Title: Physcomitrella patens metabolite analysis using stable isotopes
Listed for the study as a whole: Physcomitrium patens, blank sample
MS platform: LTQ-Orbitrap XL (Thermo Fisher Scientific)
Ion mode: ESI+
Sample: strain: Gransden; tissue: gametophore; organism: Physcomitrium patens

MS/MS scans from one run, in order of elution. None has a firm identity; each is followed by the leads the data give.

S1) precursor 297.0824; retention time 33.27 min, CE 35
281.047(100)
Reads as siloxane background ion. A better scan would help confirm this.

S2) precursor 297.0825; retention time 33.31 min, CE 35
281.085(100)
Reads as siloxane background ion. A better scan would help confirm this.

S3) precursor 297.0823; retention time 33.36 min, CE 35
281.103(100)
Reads as siloxane background ion. A better scan would help confirm this.

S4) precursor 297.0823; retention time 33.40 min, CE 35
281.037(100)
Reads as siloxane background ion. A better scan would help confirm this.

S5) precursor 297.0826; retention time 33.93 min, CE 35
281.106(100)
Reads as siloxane background ion. A better scan would help confirm this.

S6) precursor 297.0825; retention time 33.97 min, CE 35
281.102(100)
Reads as siloxane background ion. A better scan would help confirm this.

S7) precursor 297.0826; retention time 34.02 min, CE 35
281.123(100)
Reads as siloxane background ion. A better scan would help confirm this.

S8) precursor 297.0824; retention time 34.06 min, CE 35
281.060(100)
Reads as siloxane background ion. A better scan would help confirm this.

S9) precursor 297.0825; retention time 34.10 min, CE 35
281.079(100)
Reads as siloxane background ion. A better scan would help confirm this.

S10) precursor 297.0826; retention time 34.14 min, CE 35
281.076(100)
Reads as siloxane background ion. A better scan would help confirm this.

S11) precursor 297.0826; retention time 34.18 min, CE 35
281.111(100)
Reads as siloxane background ion. A better scan would help confirm this.

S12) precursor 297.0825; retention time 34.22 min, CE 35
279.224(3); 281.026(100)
Reads as siloxane background ion. A better scan would help confirm this.

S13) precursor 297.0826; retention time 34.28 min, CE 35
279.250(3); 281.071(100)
Reads as siloxane background ion. A better scan would help confirm this.

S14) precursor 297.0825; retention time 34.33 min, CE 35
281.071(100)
Reads as siloxane background ion. A better scan would help confirm this.

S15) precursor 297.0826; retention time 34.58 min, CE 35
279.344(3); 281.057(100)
Reads as siloxane background ion. A better scan would help confirm this.

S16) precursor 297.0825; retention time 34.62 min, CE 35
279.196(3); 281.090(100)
Reads as siloxane background ion. A better scan would help confirm this.

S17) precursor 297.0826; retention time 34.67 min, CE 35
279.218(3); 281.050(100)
Reads as siloxane background ion. A better scan would help confirm this.

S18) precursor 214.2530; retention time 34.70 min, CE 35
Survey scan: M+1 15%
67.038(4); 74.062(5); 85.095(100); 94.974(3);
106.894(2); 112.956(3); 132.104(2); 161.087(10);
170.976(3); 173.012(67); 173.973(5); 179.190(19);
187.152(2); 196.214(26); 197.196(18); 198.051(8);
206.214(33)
Best ion formula, uncertain: C14H32N+. Some main peaks are unassigned, so the spectrum may be mixed.

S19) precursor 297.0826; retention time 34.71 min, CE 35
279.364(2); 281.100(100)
Reads as siloxane background ion. A better scan would help confirm this.

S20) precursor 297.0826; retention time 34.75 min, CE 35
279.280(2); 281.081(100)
Reads as siloxane background ion. A better scan would help confirm this.

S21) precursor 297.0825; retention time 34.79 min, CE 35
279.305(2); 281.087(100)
Reads as siloxane background ion. A better scan would help confirm this.

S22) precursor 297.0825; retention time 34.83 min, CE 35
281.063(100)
Reads as siloxane background ion. A better scan would help confirm this.

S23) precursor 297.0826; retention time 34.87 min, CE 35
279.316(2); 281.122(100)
Reads as siloxane background ion. A better scan would help confirm this.

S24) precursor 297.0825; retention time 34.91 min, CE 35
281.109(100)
Reads as siloxane background ion. A better scan would help confirm this.

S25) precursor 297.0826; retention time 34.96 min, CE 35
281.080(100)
Reads as siloxane background ion. A better scan would help confirm this.
